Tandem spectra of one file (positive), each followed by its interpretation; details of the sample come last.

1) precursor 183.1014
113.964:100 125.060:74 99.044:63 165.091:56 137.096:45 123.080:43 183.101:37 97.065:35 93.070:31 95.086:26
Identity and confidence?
Ion C10H15O3+, likely [M+H]+ of C10H14O3; structure open. tR 1.8 min.
Fragment ions: m/z 183.101 precursor; m/z 165.091 C10H13O2+ (H2O lost); m/z 137.096 C9H13O+ (CH2O2 lost); m/z 125.060 C7H9O2+ (C3H6O lost); m/z 123.080 C8H11O+ (C2H4O2 lost); m/z 99.044 C5H7O2+ (C5H8O lost); m/z 97.065 C6H9O+ (C4H6O2 lost); m/z 95.086 C7H11+ (C3H4O3 lost); m/z 93.070 C7H9+ (C3H6O3 lost)

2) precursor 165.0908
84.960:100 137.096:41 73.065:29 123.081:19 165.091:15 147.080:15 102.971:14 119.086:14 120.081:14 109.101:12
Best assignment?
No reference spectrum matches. Formula: undetermined. Mass differences fit H2O to 147.080, CO to 137.096, C2H2O to 123.081, CH2O2 to 119.086. Small ions: 147.080 C10H11O+, 137.096 C9H13O+, 123.081 C8H11O+, 120.081 C8H10N+, 119.086 C9H11+, 109.101 C8H13+. tR 1.8 min.

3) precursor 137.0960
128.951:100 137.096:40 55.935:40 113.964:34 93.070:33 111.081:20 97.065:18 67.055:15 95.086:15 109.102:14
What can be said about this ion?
Ion C9H13O+, likely [M+H]+ of C9H12O; structure open. tR 1.8 min.

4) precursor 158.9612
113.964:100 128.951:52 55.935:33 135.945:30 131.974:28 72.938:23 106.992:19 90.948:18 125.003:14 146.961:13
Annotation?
Likely inorganic or metal-containing ion. tR 1.8 min.

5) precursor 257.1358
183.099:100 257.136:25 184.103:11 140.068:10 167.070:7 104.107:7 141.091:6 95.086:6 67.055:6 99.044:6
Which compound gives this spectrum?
Ion C11H22NaO5+, likely [M+Na]+ of C11H22O5; structure open. This scan alone may not settle the call. tR 1.8 min.
Fragment ions: m/z 257.136 precursor; m/z 183.099 C8H16NaO3+ (C3H6O2 lost); m/z 141.091 C8H13O2+; m/z 99.044 C5H7O2+; m/z 95.086 C7H11+; m/z 67.055 C5H7+

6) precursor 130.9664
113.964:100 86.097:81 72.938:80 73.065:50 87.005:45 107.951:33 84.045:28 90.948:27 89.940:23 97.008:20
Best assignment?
Probably not a sample metabolite as such: iron adduct ion, FeC2H5NO2+. tR 1.8 min.

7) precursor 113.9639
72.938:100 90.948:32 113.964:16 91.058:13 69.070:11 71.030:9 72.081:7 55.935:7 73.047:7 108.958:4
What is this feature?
Probably not a sample metabolite as such: iron adduct ion, FeC2H4NO+. tR 1.9 min.

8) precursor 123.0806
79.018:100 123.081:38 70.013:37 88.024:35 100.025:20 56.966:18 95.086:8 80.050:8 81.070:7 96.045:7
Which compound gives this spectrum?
Ion C8H11O+, likely [M+H]+ of C8H10O; structure open. tR 1.9 min.

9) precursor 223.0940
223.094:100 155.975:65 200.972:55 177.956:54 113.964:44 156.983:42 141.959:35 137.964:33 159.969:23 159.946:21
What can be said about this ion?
Ion formula C10H16NaO4+; adduct and structure open. Another ion of the same compound would help confirm this. Some main peaks are unassigned, so the spectrum may be mixed. tR 1.9 min.

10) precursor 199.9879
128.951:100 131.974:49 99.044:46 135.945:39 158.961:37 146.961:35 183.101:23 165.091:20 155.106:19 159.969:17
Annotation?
Probably not a sample metabolite as such: iron adduct ion, FeC5H8N2O3+. tR 1.9 min.

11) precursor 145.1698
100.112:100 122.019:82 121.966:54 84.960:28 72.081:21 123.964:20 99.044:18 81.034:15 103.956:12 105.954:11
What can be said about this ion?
Ion C8H21N2+, likely [M+H]+ of C8H20N2; structure open. Some main peaks are unassigned, so the spectrum may be mixed. tR 1.9 min.

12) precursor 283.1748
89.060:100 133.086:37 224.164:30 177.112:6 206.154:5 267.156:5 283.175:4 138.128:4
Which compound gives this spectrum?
[M+H]+ of C12H26O7, probably Hexaethylene glycol, OCCOCCOCCOCCOCCOCCO. This scan alone may not settle the call. tR 1.9 min.
Fragment ions: m/z 283.175 precursor; m/z 177.112 C8H17O4+; m/z 133.086 C6H13O3+; m/z 89.060 C4H9O2+
Possible structures for C12H26O7 [M+H]+ (probability): Hexaethylene glycol, OCCOCCOCCOCCOCCOCCO: 87%; none of these: 13%

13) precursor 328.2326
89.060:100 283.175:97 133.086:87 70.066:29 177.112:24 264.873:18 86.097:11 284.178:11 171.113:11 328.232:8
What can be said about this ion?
Best ion formula, uncertain: C14H34NO7+. tR 1.9 min.
Fragment ions: m/z 328.232 precursor; m/z 283.175 C12H27O7+ (C2H7N lost); m/z 177.112 C8H17O4+; m/z 133.086 C6H13O3+; m/z 89.060 C4H9O2+

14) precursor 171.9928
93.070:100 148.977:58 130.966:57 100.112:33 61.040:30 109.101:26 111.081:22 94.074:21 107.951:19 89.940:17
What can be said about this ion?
Probably not a sample metabolite as such: iron adduct ion, FeC4H8N2O2+. tR 1.9 min.

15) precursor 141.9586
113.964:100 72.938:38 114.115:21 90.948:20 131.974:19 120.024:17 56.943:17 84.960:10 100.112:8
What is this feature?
Likely inorganic or metal-containing ion. tR 2.0 min.

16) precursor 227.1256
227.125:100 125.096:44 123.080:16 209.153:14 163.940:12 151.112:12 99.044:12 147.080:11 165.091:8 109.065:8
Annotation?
Best ion formula, uncertain: C10H20NaO4+. The call may need more than this one scan. tR 2.0 min.
Fragment ions: m/z 227.125 precursor; m/z 151.112 C10H15O+ (H5NaO3 lost); m/z 125.096 C8H13O+; m/z 123.080 C8H11O+; m/z 109.065 C7H9O+; m/z 99.044 C5H7O2+

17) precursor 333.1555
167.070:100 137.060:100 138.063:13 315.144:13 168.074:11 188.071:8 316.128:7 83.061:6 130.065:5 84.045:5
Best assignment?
[M+H]+ of C16H20N4O4; a weak lead is Glutaminyl-tryptophan, NC(=O)CCC(N)C(=O)NC(Cc1c[nH]c2ccccc12)C(=O)O or something close to it. This scan alone may not settle the call. tR 2.0 min.
Fragment ions: m/z 188.071 C11H10NO2+; m/z 167.070 C9H11O3+; m/z 137.060 C8H9O2+; m/z 130.065 C9H8N+; m/z 84.045 C4H6NO+; m/z 83.061 C4H7N2+
Possible structures for C16H20N4O4 [M+H]+ (probability): Glutaminyl-tryptophan, NC(=O)CCC(N)C(=O)NC(Cc1c[nH]c2ccccc12)C(=O)O: 59%; NC(=O)C(N)CCC(=O)NC(Cc1c[nH]c2ccccc12)C(=O)O: 3%; none of these: 38%

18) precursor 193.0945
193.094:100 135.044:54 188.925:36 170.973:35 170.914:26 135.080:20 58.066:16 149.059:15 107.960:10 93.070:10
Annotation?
Ion formula C8H14N2NaO2+; adduct and structure open. Another ion of the same compound would help confirm this. Some main peaks are unassigned, so the spectrum may be mixed. tR 2.0 min.

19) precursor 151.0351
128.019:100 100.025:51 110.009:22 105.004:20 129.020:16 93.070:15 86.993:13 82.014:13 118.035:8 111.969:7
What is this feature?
Probably not a sample metabolite as such: magnesium adduct ion, MgC5H7N2O2+. tR 2.0 min.

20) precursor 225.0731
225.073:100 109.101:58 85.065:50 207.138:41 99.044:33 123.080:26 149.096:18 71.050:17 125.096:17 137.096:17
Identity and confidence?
Ion C9H14NaO5+, likely [M+Na]+ of C9H14O5; structure open. tR 2.0 min.
Fragment ions: m/z 225.073 precursor; m/z 123.080 C8H11O+; m/z 99.044 C5H7O2+; m/z 85.065 C5H9O+; m/z 71.050 C4H7O+

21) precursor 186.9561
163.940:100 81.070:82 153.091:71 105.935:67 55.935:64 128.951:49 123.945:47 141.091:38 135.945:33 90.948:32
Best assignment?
Probably not a sample metabolite as such: iron adduct ion, FeC4H5NO4+. tR 2.0 min.

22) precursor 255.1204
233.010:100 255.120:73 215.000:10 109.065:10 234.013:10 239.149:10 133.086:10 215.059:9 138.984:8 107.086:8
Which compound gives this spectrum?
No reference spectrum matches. Formula: undetermined. Small ions: 133.086 C6H13O3+. tR 2.1 min.

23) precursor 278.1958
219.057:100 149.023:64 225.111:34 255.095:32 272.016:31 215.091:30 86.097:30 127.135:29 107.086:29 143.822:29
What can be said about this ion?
Best ion formula, uncertain: C13H28NO5+. Another ion of the same compound would help confirm this. Some main peaks are unassigned, so the spectrum may be mixed. tR 2.1 min.

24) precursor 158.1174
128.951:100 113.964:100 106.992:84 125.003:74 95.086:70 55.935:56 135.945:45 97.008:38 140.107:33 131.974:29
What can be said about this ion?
Ion C8H16NO2+, likely [M+H]+ of C8H15NO2; structure open. Some main peaks are unassigned, so the spectrum may be mixed. tR 2.1 min.

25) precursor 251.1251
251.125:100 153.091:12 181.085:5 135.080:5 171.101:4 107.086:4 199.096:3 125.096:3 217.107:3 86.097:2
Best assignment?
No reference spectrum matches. Formula: undetermined. Small ions: 171.101 C9H15O3+, 125.096 C8H13O+, 107.086 C8H11+, 86.097 C5H12N+. Often a marker: 86.097 (leucine or isoleucine immonium); isomers are possible. tR 2.1 min.

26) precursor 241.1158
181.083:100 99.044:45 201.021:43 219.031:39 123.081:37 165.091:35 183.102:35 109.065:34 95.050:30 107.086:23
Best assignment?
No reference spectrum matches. Formula: undetermined. Small ions: 99.044 C5H7O2+. tR 2.1 min.

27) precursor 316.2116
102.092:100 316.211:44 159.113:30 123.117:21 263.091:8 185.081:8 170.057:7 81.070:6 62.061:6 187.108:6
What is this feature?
Best ion formula, uncertain: C16H30NO5+. This scan alone may not settle the call. tR 2.1 min.
Fragment ions: m/z 316.211 precursor; m/z 185.081 C9H13O4+; m/z 123.117 C9H15+; m/z 102.092 C5H12NO+; m/z 81.070 C6H9+; m/z 62.061 C2H8NO+

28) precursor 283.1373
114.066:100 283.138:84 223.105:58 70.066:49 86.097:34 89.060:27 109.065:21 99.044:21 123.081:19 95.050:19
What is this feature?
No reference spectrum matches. Formula: undetermined. Small ions: 123.081 C8H11O+, 114.066 C4H8N3O+, 109.065 C7H9O+, 99.044 C5H7O2+, 95.050 C6H7O+, 89.060 C4H9O2+. Often a marker: 89.060 (polyethylene glycol unit); isomers are possible. tR 2.1 min.

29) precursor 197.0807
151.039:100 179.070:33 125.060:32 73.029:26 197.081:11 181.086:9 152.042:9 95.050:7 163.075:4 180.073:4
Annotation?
[M+H]+ of C10H12O4; best candidate, uncertain: beta-Hydroxypropiovanillone, COc1cc(C(=O)CCO)ccc1O. tR 2.2 min.
Fragment ions: m/z 197.081 precursor; m/z 179.070 C10H11O3+ (H2O lost); m/z 151.039 C8H7O3+ (C2H6O lost); m/z 125.060 C7H9O2+ (C3H4O2 lost); m/z 95.050 C6H7O+; m/z 73.029 C3H5O2+
Possible structures for C10H12O4 [M+H]+ (probability): beta-Hydroxypropiovanillone, COc1cc(C(=O)CCO)ccc1O: 56%; 3-hydroxy-1-(3-hydroxy-4-methoxyphenyl)propan-1-one, COc1ccc(C(=O)CCO)cc1O: 3%; none of these: 41%

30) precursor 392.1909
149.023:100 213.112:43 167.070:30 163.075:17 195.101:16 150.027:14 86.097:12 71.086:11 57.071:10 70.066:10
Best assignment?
[M+NH4]+ of C17H26O9; a weak lead is Dihydrosyringin, COc1cc(CCCO)cc(OC)c1OC1OC(CO)C(O)C(O)C1O or something close to it. tR 2.2 min.
Fragment ions: m/z 213.112 C11H17O4+; m/z 195.101 C11H15O3+; m/z 167.070 C9H11O3+; m/z 163.075 C10H11O2+; m/z 149.023 C8H5O3+; m/z 71.086 C5H11+; m/z 57.071 C4H9+
Possible structures for C17H26O9 [M+NH4]+ (probability): Dihydrosyringin, COc1cc(CCCO)cc(OC)c1OC1OC(CO)C(O)C(O)C1O: 34%; none of these: 66%

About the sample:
Species: Homo sapiens
MS platform: Q Exactive
Study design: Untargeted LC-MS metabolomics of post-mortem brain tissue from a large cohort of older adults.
Material: brain tissue
Data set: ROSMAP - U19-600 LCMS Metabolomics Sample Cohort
